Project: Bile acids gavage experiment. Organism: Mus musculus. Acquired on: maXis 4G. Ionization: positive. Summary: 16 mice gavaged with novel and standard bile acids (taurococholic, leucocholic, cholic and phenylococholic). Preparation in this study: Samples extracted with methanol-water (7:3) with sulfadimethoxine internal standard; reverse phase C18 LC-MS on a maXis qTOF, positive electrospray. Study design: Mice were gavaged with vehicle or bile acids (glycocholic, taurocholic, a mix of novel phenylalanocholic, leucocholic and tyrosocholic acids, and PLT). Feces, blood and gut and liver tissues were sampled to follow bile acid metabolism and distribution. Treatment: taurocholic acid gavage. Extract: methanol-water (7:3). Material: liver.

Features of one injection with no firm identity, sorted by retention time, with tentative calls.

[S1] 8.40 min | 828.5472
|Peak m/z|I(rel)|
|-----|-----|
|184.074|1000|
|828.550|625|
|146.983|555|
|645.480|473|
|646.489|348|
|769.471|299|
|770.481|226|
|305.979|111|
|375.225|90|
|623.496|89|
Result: Tentative composition C46H80NNaO8P+. Likely class: Glycerophospholipids.
Fragment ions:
828.550 C46H80NNaO8P+ precursor
146.983 C2H5NaO4P+

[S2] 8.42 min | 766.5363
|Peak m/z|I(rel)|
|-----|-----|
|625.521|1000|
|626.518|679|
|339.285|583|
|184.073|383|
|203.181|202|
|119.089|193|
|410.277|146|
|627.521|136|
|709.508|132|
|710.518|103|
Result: Tentative composition C43H77NO8P+.
Fragment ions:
709.508 C40H72NO7P+•
626.518 C40H68NO4+
625.521 C41H69O4+
203.181 C15H23+
184.073 C5H15NO4P+

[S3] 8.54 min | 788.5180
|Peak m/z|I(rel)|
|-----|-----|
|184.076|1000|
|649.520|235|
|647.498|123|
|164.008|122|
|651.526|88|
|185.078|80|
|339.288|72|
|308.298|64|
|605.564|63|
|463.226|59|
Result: Tentative composition C45H75NO8P+.
Fragment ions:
649.520 C43H69O4+
605.564 C43H73O+
463.226 C25H36O6P+
184.076 C12H10NO+

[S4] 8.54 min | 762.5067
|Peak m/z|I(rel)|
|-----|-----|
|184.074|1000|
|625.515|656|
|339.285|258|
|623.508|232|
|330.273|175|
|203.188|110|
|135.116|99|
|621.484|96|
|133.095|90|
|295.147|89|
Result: Tentative composition C43H73NO8P+. Likely class: Glycerophospholipids. This scan alone may not settle the call.
Fragment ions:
623.508 C37H70NO4P+•
295.147 C16H24O3P+
184.074 C5H15NO4P+

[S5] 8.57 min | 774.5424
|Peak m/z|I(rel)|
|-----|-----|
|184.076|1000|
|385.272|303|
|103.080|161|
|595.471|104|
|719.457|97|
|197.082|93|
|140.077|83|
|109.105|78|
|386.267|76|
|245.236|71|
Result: Tentative composition C45H77NO7P+. This scan alone may not settle the call.
Fragment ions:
386.267 C17H41NO6P+
385.272 C18H42O6P+
197.082 C10H13O4+
184.076 C12H10NO+

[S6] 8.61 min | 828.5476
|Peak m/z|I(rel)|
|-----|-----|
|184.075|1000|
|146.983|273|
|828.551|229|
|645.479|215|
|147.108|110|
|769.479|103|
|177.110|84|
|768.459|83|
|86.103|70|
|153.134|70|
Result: Likely the lipid PC 40:9 (C48H78NO8P, [M+H]+).
Fragment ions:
828.551 C48H79NO8P+ precursor
769.479 C45H70O8P+
184.075 C5H15NO4P+

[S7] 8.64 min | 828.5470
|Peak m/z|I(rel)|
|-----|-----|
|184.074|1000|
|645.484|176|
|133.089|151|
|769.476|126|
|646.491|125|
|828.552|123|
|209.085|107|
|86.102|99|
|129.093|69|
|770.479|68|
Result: Tentative composition C48H79NO8P+.
Fragment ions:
828.552 C48H79NO8P+ precursor
770.479 C44H69NO8P+
209.085 C14H11NO+•
184.074 C5H15NO4P+
133.089 C9H11N+•

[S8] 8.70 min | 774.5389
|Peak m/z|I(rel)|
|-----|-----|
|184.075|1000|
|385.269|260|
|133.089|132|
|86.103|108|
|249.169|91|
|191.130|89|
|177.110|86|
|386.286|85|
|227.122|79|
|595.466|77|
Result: Tentative composition C45H77NO7P+.

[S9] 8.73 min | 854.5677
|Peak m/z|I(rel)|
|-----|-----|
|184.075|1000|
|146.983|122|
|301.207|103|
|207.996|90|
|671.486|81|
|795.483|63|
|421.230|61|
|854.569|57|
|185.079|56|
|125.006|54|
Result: Tentative composition C50H81NO8P+. This scan alone may not settle the call.
Fragment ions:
854.569 C50H81NO8P+ precursor
184.075 C12H10NO+

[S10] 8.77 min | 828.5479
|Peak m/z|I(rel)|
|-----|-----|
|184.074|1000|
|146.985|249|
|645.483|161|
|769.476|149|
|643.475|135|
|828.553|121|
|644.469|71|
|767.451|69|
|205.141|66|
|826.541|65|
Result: Tentative composition C46H80NNaO8P+.
Fragment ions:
828.553 C46H80NNaO8P+ precursor
769.476 C43H71NaO8P+
643.475 C43H63O4+
146.985 C4H4O4P+

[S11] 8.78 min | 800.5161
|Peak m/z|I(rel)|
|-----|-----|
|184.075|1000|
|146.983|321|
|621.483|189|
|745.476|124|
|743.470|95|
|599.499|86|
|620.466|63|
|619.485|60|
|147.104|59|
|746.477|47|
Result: Tentative composition C46H75NO8P+.

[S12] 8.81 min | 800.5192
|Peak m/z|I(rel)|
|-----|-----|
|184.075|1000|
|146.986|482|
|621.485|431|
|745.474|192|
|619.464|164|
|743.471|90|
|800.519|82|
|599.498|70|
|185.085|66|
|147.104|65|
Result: Likely the lipid PC 38:9 (C46H74NO8P, [M+H]+).
Fragment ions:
184.075 C5H15NO4P+

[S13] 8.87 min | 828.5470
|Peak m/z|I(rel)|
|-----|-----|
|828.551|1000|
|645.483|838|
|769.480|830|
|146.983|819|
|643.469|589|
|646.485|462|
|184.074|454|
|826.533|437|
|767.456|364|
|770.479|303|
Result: Ion formula C46H80NNaO8P+; adduct and structure open. Likely class: Glycerophospholipids. This scan alone may not settle the call.
Fragment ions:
828.551 C46H80NNaO8P+ precursor
769.480 C43H71NaO8P+
146.983 C2H5NaO4P+

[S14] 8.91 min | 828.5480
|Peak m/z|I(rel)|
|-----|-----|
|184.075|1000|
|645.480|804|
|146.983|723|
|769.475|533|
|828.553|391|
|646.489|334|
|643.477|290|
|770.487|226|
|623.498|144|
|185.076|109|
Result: Tentative composition C48H79NO8P+.

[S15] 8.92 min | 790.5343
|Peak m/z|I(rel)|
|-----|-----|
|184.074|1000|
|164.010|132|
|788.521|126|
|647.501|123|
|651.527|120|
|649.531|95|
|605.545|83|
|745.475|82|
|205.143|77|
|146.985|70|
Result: Tentative composition C45H77NO8P+.
Fragment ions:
649.531 C40H74O4P+
647.501 C36H72O7P+
184.074 C5H15NO4P+
146.985 C4H4O4P+

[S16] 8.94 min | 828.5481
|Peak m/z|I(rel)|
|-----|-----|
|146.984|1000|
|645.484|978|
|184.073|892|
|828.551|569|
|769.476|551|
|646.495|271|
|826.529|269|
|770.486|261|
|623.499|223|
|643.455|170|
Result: Likely the lipid PC 40:9 (C48H78NO8P, [M+H]+).
Fragment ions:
828.551 C48H79NO8P+ precursor
770.486 C45H71O8P+•
646.495 C39H69NO4P+
184.073 C5H15NO4P+
146.984 C4H4O4P+

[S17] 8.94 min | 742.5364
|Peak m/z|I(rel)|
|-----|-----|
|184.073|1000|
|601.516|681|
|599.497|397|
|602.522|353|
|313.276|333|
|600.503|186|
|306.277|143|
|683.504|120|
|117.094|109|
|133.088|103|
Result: Ion formula C41H77NO8P+; adduct and structure open. This scan alone may not settle the call.
Fragment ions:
683.504 C39H72O7P+
313.276 C19H37O3+
184.073 C5H15NO4P+

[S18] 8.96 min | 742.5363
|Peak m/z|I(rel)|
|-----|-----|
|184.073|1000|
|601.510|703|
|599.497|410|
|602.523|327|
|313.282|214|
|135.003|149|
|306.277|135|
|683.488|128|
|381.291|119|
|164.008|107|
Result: Tentative composition C41H77NO8P+. Likely class: Glycerophospholipids. This scan alone may not settle the call.
Fragment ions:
683.488 C38H70NO7P+•
184.073 C5H15NO4P+

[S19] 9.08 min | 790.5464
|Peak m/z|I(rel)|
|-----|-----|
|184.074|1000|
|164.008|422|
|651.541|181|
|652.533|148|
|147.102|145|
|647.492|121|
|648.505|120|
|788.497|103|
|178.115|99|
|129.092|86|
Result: Small ions: 147.102 C7H15O3+, 129.092 C7H13O2+.

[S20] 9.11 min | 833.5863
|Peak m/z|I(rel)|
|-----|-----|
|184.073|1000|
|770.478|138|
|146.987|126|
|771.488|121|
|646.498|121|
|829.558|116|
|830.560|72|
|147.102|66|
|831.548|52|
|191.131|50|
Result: A weak lead: PC 40:7, C48H82NO8P, [M+H]+. What was isolated is the M+1 isotope of that ion.

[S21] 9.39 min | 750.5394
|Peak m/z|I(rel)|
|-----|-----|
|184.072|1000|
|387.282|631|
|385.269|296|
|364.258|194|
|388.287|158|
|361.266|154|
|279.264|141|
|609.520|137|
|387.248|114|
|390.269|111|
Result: Tentative composition C43H77NO7P+.

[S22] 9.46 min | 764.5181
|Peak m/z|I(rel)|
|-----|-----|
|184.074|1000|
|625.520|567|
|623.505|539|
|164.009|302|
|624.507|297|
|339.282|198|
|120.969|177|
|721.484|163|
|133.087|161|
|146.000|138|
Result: Tentative composition C43H75NO8P+.
Fragment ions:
721.484 C41H70O8P+
625.520 C41H69O4+
623.505 C41H67O4+
184.074 C5H15NO4P+
146.000 C4H5NO3P+
120.969 C2H2O4P+

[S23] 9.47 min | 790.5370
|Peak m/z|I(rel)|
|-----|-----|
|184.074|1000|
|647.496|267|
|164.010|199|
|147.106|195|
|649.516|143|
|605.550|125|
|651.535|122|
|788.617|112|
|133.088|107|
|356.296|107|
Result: Tentative composition C45H77NO8P+. This scan alone may not settle the call.
Fragment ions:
651.535 C43H71O4+
605.550 C39H73O4+
356.296 C24H38NO+
184.074 C5H15NO4P+

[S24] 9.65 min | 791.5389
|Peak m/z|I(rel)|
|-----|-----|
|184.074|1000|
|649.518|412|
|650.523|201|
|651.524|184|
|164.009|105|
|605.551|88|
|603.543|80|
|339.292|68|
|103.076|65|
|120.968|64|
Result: Tentative composition C45H77NO8P+. What was isolated is the M+1 isotope of that ion.

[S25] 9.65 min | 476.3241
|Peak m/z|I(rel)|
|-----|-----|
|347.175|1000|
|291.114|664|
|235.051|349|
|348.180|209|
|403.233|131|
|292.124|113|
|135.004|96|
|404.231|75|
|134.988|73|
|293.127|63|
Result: Tentative composition C28H47NO3P+. This scan alone may not settle the call.

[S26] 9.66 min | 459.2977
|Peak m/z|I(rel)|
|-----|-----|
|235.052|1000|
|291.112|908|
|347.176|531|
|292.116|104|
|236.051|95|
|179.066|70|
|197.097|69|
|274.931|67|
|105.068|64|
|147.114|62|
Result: Tentative composition C30H39N2O2+. This ion alone may not settle the call.
Fragment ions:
347.176 C22H23N2O2+
197.097 C14H13O+
147.114 C6H15N2O2+

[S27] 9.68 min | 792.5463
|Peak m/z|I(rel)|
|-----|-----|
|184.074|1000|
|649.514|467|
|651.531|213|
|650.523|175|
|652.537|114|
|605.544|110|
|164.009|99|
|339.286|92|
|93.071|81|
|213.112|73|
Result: Tentative composition C45H79NO8P+. Likely class: Glycerophospholipids.
Fragment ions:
213.112 C11H17O4+
184.074 C5H15NO4P+
93.071 C7H9+

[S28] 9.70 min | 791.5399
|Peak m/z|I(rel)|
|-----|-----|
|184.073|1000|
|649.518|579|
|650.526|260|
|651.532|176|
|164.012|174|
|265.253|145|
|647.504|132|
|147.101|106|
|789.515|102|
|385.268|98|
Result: Tentative composition C45H77NO8P+. What was isolated is the M+1 isotope of that ion.

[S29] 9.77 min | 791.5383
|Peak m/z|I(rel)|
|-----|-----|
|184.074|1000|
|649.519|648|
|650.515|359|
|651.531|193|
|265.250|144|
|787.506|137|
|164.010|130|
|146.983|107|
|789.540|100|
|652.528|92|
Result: Tentative composition C45H77NO8P+. Likely class: Glycerophospholipids. What was isolated is the M+1 isotope of that ion.

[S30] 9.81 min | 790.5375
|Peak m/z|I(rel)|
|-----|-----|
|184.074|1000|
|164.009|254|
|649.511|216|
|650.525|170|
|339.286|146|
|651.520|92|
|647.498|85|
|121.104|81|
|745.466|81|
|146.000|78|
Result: Tentative composition C45H77NO8P+. This scan alone may not settle the call.
Fragment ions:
184.074 C5H15NO4P+
146.000 C4H5NO3P+
